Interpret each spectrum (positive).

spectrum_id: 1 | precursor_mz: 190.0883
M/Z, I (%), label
190.0883, 100, precursor
173.0604, 49, 
86.0962, 26, C5H12N+
144.0828, 15, C7H14NS+ (CH2O2 lost)
101.0422, 11, C5H9S+ (C3H7NO2 lost)
86.9887, 9, C3H3OS+
145.1019, 5, 
113.9573, 5, 
127.0544, 4, 
170.0110, 4, 
87.0974, 4, 
134.0235, 4, 
85.0133, 3, 
88.0178, 3, 
86.0003, 3, 
147.9708, 3, 
171.0642, 3, 
149.9611, 3, 
146.0762, 2, 
Annotation: C8H16NO2S+; most likely C8H15NO2S as [M+H]+. No structure assigned. Likely class: Carboxylic acids and derivatives. This scan alone may not settle the call. Observed at 1.7 min.
Candidates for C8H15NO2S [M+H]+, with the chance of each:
10% 2-butyl-1,3-thiazolidine-4-carboxylic acid, CCCCC1NC(C(=O)O)CS1
7% 2-(2-methylpropyl)-1,3-thiazolidine-4-carboxylic acid, CC(C)CC1NC(C(=O)O)CS1
4% 2-butan-2-yl-1,3-thiazolidine-4-carboxylic acid, CCC(C)C1NC(C(=O)O)CS1
3% 2-(tert-butyl)-1,3-thiazolane-4-carboxylic acid, CC(C)(C)C1NC(C(=O)O)CS1
76% not listed

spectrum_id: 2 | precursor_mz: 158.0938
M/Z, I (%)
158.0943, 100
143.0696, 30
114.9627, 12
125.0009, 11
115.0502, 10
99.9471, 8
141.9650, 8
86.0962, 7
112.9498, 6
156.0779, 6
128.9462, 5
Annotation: Ion formula probably C9H13NNa+. Observed at 1.7 min.

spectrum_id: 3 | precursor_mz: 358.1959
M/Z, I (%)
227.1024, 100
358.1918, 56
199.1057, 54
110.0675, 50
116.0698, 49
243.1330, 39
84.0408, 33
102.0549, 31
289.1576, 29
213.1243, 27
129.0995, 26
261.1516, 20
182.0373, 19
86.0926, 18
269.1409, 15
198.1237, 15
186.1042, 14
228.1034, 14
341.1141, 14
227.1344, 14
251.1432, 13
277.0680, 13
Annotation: Low-mass fragments fit 116.0698 C5H10NO2+, 102.0549 C4H8NO2+. No confident formula. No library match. Observed at 1.8 min.

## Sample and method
Species named by the depositors: Homo sapiens
Acquired on: maXis
Preparation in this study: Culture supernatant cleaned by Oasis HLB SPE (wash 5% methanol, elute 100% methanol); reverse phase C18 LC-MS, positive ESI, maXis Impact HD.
Extract: SPE, 100% methanol elution
Medium: brain heart infusion broth
Method: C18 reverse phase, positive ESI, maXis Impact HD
Setting: anaerobic
Material: culture supernatant
Strain: Bifidobacterium sp. MSTE12
Dataset: HMP cultures full set
Tags: bacteria, cultures, gut
